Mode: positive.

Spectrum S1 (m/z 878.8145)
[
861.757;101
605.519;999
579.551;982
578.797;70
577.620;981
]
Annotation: Ion formula probably C55H108NO6+. RT = 28.7 min

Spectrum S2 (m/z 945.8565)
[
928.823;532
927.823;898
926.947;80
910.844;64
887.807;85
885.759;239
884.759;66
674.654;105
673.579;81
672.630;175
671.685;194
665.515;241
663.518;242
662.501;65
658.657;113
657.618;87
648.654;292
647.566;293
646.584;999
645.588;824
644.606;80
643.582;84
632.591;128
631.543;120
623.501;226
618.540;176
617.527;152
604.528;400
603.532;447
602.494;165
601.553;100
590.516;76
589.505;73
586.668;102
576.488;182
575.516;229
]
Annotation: Ion formula probably C59H113N2O6+. This ion alone may not settle the call. Estimated probability 0.64. RT = 28.7 min.
Peak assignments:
  927.823 = C59H109NO6+•
  887.807 = C57H107O6+
  672.630 = C44H82NO3+
  657.618 = C44H81O3+
  631.543 = C39H71N2O4+
  623.501 = C36H67N2O6+
  604.528 = C38H70NO4+
  590.516 = C37H68NO4+
  576.488 = C35H64N2O4+•
  575.516 = C36H67N2O3+

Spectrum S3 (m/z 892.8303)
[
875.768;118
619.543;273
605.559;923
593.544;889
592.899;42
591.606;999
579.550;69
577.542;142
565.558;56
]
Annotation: Ion formula probably C56H110NO6+. RT = 28.8 min

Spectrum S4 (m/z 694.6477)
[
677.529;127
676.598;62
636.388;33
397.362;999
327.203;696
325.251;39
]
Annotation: Ion formula probably C47H84NO2+. A better scan would help confirm this. Much of the strong signal is not assigned to this ion. RT = 28.8 min

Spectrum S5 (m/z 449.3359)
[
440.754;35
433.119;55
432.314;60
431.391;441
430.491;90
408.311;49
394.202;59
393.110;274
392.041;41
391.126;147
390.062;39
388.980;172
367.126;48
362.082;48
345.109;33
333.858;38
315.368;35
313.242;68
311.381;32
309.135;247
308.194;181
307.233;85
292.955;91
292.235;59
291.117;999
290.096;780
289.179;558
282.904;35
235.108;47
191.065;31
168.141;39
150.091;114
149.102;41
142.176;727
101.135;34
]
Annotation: Ion formula probably C26H45N2O4+. A better scan would help confirm this. Much of the strong signal is not assigned to this ion. RT = 28.9 min

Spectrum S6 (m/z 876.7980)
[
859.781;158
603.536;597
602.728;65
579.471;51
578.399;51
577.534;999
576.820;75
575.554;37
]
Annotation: Ion formula probably C55H106NO6+. A better scan would help confirm this. Much of the strong signal is not assigned to this ion. RT = 28.9 min

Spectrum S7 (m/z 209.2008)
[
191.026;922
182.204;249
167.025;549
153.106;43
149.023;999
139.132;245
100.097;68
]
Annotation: Ion formula C13H25N2+; adduct and structure open. A better scan would help confirm this. Much of the strong signal is not assigned to this ion. RT = 28.9 min

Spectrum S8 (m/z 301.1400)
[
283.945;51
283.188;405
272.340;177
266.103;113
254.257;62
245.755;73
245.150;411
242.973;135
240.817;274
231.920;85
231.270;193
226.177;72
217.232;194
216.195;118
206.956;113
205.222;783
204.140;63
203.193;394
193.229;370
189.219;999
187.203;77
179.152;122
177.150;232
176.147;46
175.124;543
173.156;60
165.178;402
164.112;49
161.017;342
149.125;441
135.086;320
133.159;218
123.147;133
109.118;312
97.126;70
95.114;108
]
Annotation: Ion formula probably C16H22NaO4+. A better scan would help confirm this. RT = 28.9 min

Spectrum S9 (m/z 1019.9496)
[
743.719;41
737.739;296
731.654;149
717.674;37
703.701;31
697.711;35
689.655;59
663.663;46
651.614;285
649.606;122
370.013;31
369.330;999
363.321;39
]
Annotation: Ion formula probably C72H123O2+. A better scan would help confirm this. Much of the strong signal is not assigned to this ion. RT = 29.0 min

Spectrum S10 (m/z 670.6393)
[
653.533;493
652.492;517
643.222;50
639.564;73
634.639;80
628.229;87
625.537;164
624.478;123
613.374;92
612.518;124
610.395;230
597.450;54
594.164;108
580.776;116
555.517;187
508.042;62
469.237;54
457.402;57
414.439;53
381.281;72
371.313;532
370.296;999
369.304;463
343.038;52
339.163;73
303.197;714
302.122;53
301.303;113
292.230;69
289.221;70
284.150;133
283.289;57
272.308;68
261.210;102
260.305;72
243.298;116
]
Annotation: Ion formula probably C45H82NO2+. The selected precursor is its M+2 isotope peak. RT = 29.0 min

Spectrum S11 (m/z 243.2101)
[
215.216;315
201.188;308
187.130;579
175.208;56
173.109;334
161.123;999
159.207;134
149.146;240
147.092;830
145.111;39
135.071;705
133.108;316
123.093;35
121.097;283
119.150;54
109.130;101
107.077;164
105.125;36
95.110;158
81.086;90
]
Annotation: Ion formula C18H27+; adduct and structure open. A better scan would help confirm this. Much of the strong signal is not assigned to this ion. RT = 29.1 min

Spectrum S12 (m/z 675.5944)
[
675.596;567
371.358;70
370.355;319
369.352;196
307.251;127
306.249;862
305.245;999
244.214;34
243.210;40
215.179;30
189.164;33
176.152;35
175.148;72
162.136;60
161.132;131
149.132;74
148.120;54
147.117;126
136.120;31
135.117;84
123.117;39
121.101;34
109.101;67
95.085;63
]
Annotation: Likely the lipid CE 18:1 (C45H78O2, [M+Na]+). The selected precursor is its M+2 isotope peak. Estimated probability 0.78. RT = 29.1 min

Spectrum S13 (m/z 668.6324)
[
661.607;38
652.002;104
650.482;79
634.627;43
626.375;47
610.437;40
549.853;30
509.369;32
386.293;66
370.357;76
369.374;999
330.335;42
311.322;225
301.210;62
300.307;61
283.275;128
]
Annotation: Ion formula probably C45H82NO2+. RT = 29.2 min

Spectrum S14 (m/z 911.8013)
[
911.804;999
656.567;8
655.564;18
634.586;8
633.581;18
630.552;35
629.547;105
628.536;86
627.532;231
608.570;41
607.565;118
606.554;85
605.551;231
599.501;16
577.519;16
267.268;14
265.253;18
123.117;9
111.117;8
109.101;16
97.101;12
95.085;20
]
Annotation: C57H108NaO6+; most likely C57H108O6 as [M+Na]+. No structure assigned. Likely class: Glycerolipids. Estimated probability 0.87. RT = 29.2 min.
Peak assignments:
  911.804 = C57H108NaO6+ precursor
  655.564 = C41H76NaO4+
  627.532 = C39H72NaO4+
  605.551 = C39H73O4+
  599.501 = C37H68NaO4+
  577.519 = C37H69O4+
  267.268 = C18H35O+
  265.253 = C18H33O+
  109.101 = C8H13+
  97.101 = C7H13+
  95.085 = C7H11+

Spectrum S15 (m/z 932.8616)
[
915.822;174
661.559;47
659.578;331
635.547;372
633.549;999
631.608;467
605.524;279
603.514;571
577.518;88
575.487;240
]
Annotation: Ion formula C59H114NO6+; adduct and structure open. A better scan would help confirm this. RT = 29.3 min

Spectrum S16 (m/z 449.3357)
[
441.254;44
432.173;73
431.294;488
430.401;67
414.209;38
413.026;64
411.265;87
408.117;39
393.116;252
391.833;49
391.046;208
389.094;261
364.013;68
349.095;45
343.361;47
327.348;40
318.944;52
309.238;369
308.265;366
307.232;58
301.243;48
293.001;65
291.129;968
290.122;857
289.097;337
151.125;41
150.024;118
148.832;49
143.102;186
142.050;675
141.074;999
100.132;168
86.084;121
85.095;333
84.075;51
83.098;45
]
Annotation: Ion formula probably C26H45N2O4+. A better scan would help confirm this. Much of the strong signal is not assigned to this ion. RT = 29.3 min

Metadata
Species: Homo sapiens
Run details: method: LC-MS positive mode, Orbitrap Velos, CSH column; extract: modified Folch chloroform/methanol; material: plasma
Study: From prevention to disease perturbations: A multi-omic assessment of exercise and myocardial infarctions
